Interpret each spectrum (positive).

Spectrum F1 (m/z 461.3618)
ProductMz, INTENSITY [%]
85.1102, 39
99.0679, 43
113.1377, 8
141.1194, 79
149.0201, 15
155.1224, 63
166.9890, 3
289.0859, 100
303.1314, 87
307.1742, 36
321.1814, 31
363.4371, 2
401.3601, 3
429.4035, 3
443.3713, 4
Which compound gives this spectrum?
The ion is C29H49O4+. This scan alone may not settle the call. Much of the strong signal is not assigned to this ion. Elutes at 17.8 min.

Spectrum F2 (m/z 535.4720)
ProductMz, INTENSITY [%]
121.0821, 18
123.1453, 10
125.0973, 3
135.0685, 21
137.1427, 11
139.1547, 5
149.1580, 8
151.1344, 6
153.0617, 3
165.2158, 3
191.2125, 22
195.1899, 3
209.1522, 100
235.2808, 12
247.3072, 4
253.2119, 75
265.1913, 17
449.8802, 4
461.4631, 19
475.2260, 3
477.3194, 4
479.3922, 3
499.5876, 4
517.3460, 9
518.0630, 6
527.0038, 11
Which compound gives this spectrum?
The ion is C34H63O4+. This scan alone may not settle the call. Elutes at 18.0 min.

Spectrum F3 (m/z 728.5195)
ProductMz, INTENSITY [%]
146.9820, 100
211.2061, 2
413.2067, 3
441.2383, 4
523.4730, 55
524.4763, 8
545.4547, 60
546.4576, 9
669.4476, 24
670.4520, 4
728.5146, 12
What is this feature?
Likely formula C38H76NO8P ([M+Na]+, ion C38H76NNaO8P+). Likely class: Glycerophospholipids. (p = 0.90). Elutes at 18.1 min.
Fragment ions: 146.9820 C2H5NaO4P+; 441.2383 C21H39NaO6P+; 523.4730 C33H63O4+; 669.4476 C35H67NaO8P+; 728.5146 C38H76NNaO8P+ precursor

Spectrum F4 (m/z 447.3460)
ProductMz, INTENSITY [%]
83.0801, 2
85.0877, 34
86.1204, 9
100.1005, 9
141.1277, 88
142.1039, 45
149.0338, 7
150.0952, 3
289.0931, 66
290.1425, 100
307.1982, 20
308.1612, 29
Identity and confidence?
Tentative composition C28H47O4+. Much of the strong signal is not assigned to this ion. Elutes at 18.3 min.

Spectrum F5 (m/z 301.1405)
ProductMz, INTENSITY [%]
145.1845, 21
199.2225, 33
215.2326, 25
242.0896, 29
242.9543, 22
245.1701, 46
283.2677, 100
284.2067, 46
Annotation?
The ion is C16H22NaO4+. Another ion of the same compound would help confirm this. Elutes at 18.5 min.

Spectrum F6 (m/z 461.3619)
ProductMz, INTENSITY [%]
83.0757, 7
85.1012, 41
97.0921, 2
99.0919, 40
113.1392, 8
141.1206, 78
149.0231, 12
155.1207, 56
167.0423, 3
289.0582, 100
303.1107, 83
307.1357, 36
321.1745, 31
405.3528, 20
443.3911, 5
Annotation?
Tentative composition C29H49O4+. This scan alone may not settle the call. Much of the strong signal is not assigned to this ion. Elutes at 18.5 min.

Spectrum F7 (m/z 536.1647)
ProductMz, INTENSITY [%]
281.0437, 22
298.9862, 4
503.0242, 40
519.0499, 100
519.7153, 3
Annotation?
Reads as siloxane background ion. This scan alone may not settle the call. (p = 0.93). Elutes at 18.7 min.

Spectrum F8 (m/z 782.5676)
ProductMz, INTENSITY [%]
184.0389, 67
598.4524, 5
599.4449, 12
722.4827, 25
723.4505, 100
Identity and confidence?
Tentative composition C44H81NO8P+. This scan alone may not settle the call. Elutes at 18.9 min.

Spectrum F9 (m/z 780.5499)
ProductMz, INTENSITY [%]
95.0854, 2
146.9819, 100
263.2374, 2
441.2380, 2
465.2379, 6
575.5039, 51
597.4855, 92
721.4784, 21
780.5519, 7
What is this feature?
Likely formula C42H80NO8P ([M+Na]+, ion C42H80NNaO8P+). Likely class: Glycerophospholipids. (p = 0.83). Elutes at 18.9 min.
Fragment ions: 146.9819 C2H5NaO4P+; 465.2379 C23H39NaO6P+; 575.5039 C37H67O4+; 721.4784 C39H71NaO8P+; 780.5519 C42H80NNaO8P+ precursor

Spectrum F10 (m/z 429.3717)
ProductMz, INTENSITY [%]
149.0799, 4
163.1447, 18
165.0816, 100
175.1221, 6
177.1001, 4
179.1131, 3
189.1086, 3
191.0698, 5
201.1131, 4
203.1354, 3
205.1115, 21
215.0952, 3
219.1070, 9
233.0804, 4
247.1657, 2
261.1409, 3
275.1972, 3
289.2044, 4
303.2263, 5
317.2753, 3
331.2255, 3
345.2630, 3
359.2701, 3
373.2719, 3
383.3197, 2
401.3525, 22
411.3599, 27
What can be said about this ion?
The ion is C29H49O2+. This scan alone may not settle the call. Much of the strong signal is not assigned to this ion. Elutes at 18.9 min.

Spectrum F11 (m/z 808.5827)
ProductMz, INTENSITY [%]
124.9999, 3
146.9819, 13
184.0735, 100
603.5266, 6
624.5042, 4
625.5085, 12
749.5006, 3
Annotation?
A weak lead: PC 38:5, C46H82NO8P, [M+H]+. (p = 0.56). Elutes at 19.1 min.
Fragment ions: 184.0735 C5H15NO4P+

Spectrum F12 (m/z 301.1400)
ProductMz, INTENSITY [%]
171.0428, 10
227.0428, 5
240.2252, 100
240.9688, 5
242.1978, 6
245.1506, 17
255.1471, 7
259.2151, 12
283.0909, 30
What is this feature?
Tentative composition C16H22NaO4+. Another ion of the same compound would help confirm this. Elutes at 19.2 min.

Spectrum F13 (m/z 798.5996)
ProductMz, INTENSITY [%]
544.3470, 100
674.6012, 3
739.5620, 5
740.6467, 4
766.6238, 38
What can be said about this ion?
Tentative composition C45H85NO8P+. Elutes at 19.3 min.

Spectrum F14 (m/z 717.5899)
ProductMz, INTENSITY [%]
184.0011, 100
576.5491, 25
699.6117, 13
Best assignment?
Probably SM 35:1;O2, C40H81N2O6P, as [M+H]+. This scan alone may not settle the call. (p = 0.74). Elutes at 19.4 min.
Fragment ions: 184.0011 C3H7NO6P+; 576.5491 C34H75NO3P+

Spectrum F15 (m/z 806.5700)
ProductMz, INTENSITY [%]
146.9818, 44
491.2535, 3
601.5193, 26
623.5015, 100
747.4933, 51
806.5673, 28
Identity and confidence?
Probably PC 36:3, C44H82NO8P, as [M+Na]+. (p = 0.83). Elutes at 19.5 min.
Fragment ions: 146.9818 C2H5NaO4P+; 601.5193 C39H69O4+; 747.4933 C41H73NaO8P+; 806.5673 C44H82NNaO8P+ precursor

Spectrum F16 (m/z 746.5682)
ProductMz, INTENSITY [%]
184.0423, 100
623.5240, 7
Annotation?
The ion is C41H81NO8P+. This scan alone may not settle the call. Elutes at 19.6 min.

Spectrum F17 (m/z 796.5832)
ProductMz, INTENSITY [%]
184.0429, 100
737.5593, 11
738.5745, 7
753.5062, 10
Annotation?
Tentative composition C45H83NO8P+. Likely class: Glycerophospholipids. (p = 0.76). Elutes at 19.7 min.

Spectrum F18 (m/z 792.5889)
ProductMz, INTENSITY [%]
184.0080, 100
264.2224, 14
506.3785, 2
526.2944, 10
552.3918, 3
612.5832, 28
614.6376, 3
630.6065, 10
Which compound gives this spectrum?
Probably PC 38:4, C46H84NO8P, as [M+H-H2O]+. (p = 0.72). Elutes at 19.8 min.
Fragment ions: 526.2944 C27H45NO7P+

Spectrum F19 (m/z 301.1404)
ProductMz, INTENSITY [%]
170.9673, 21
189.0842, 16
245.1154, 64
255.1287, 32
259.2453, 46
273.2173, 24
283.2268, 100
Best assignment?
The ion is C16H22NaO4+. Another ion of the same compound would help confirm this. Elutes at 20.0 min.

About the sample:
MS platform: LTQ Velos ETD
Run type: pooled QC
Method: LC-MS/MS lipidomics, positive mode
Dataset: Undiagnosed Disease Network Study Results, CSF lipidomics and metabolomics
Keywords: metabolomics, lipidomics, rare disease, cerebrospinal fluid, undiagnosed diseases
